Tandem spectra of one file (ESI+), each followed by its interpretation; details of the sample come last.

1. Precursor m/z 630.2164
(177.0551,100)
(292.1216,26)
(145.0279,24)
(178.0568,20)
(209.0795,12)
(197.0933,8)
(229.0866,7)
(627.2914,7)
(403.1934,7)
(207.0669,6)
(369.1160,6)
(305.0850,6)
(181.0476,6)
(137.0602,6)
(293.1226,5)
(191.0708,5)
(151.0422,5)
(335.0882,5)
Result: Ion C31H36NO13+, likely [M+NH4]+ of C31H32O13; structure open. This scan alone may not settle the call. Confidence 0.73. RT 3.4 min.
Peaks:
  m/z 137.0602 C8H9O2+
  m/z 145.0279 C9H5O2+
  m/z 177.0551 C10H9O3+
  m/z 191.0708 C11H11O3+
  m/z 229.0866 C14H13O3+
  m/z 305.0850 C12H17O9+
  m/z 369.1160 C17H21O9+

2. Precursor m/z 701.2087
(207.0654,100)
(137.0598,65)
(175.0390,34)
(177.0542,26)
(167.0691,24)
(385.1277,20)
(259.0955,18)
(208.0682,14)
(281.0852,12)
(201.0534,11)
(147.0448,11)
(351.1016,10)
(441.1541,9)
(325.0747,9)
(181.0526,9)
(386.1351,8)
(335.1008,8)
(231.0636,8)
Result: Tentative composition C34H37O16+. Confidence 0.83. RT 3.5 min.
Peaks:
  m/z 137.0598 C8H9O2+
  m/z 147.0448 C9H7O2+
  m/z 175.0390 C10H7O3+
  m/z 177.0542 C10H9O3+
  m/z 207.0654 C11H11O4+
  m/z 259.0955 C15H15O4+
  m/z 281.0852 C10H17O9+
  m/z 325.0747 C11H17O11+
  m/z 351.1016 C24H15O3+
  m/z 385.1277 C21H21O7+
  m/z 441.1541 C24H25O8+

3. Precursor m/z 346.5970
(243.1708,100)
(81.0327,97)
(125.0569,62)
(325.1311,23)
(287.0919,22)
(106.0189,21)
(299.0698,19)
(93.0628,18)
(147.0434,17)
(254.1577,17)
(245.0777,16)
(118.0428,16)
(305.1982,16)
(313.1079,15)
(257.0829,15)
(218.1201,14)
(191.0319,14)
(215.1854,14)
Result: Formula: undetermined. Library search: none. RT 3.6 min.

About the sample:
Organism or sample type: Citrus sinensis
Mass spectrometer: maXis 4G
Preparation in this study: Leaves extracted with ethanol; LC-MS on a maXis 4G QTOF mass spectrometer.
Material: leaf
Extract: ethanol
Method: maXis 4G LC-MS
Data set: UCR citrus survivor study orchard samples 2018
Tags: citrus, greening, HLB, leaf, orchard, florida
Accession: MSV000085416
